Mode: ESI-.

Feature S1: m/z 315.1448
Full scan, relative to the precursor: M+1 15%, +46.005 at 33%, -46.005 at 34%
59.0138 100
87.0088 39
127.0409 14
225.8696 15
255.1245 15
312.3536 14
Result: Tentative composition C15H23O7-. This scan alone may not settle the call. Confidence 0.77. RT = 0.5 min Energy setting: 30.
Peak assignments: 255.1245 = C13H19O5- | 127.0409 = C6H7O3- | 87.0088 = C3H3O3- | 59.0138 = C2H3O2-

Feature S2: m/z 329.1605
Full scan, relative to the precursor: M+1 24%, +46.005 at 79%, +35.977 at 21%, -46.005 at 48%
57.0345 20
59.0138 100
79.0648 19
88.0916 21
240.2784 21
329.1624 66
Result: Tentative composition C16H25O7-. Confidence 0.54. RT = 0.5 min Energy setting: 30.
Peak assignments: 329.1624 = C16H25O7- precursor | 59.0138 = C2H3O2- | 57.0345 = C3H5O-

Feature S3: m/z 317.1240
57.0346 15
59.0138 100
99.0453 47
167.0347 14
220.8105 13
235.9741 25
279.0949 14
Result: The ion is C14H21O8-. This scan alone may not settle the call. Confidence 0.93. The spectrum may be mixed. RT = 0.5 min Energy setting: 30.
Peak assignments: 167.0347 = C8H7O4- | 99.0453 = C5H7O2- | 59.0138 = C2H3O2- | 57.0346 = C3H5O-

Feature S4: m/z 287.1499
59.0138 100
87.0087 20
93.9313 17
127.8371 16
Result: C14H23O6-; most likely C14H24O6 as [M-H]-. No structure assigned. Confidence 0.74. The spectrum may be mixed. RT = 0.5 min Energy setting: 30.
Peak assignments: 87.0087 = C3H3O3- | 59.0138 = C2H3O2-

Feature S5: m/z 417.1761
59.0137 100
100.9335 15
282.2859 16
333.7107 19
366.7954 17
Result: Tentative composition C19H29O10-. Confidence 0.79. The spectrum may be mixed. RT = 0.5 min Energy setting: 30.
Peak assignments: 59.0137 = C2H3O2-

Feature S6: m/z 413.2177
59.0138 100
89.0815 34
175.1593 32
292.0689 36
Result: Tentative composition C21H33O8-. The spectrum may be mixed. RT = 0.5 min Energy setting: 30.

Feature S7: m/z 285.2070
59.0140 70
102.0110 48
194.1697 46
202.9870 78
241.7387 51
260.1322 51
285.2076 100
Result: The ion is C16H29O4-. This scan alone may not settle the call. The spectrum may be mixed. RT = 0.5 min Energy setting: 30.

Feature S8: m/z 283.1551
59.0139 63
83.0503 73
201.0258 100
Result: Tentative composition C15H23O5-. Confidence 0.71. The spectrum may be mixed. RT = 0.5 min Energy setting: 30.
Peak assignments: 83.0503 = C5H7O- | 59.0139 = C2H3O2-

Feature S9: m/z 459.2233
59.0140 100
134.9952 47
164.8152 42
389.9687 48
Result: The ion is C22H35O10-. This ion alone may not settle the call. Some main peaks are unassigned, so the spectrum may be mixed. The spectrum may be mixed. RT = 0.5 min Energy setting: 30.

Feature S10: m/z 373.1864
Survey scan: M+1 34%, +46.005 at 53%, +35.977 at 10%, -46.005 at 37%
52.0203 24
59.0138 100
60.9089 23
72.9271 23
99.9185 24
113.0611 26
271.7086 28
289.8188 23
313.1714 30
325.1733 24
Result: Tentative composition C18H29O8-. Some main peaks are unassigned, so the spectrum may be mixed. RT = 0.6 min Energy setting: 30.

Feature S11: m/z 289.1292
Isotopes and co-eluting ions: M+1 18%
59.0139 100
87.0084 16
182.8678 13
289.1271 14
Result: Tentative composition C13H21O7-. Confidence 0.61. RT = 0.6 min Energy setting: 30.
Peak assignments: 289.1271 = C13H21O7- precursor | 87.0084 = C3H3O3- | 59.0139 = C2H3O2-

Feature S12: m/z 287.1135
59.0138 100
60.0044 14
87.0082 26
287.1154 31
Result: Tentative composition C13H19O7-. Confidence 0.67. The spectrum may be mixed. RT = 0.6 min Energy setting: 30.
Peak assignments: 287.1154 = C13H19O7- precursor | 87.0082 = C3H3O3- | 59.0138 = C2H3O2-

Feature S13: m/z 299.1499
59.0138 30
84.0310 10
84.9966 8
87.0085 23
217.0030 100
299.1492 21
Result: Tentative composition C15H23O6-. This ion alone may not settle the call. The spectrum may be mixed. RT = 0.6 min Energy setting: 30.

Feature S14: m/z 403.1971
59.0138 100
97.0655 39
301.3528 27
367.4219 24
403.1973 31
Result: Tentative composition C19H31O9-. Confidence 0.82. The spectrum may be mixed. RT = 0.6 min Energy setting: 30.
Peak assignments: 403.1973 = C19H31O9- precursor | 97.0655 = C6H9O- | 59.0138 = C2H3O2-

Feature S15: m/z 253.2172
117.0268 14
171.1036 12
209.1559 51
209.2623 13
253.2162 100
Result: C16H29O2-; most likely C16H30O2 as [M-H]-. No structure assigned. The spectrum may be mixed. RT = 0.6 min Energy setting: 30.

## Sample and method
Acquired on: Thermo Orbitrap ID-X Tribrid
Method: negative mode lipidomics, C18
Run type: pooled QC
Sample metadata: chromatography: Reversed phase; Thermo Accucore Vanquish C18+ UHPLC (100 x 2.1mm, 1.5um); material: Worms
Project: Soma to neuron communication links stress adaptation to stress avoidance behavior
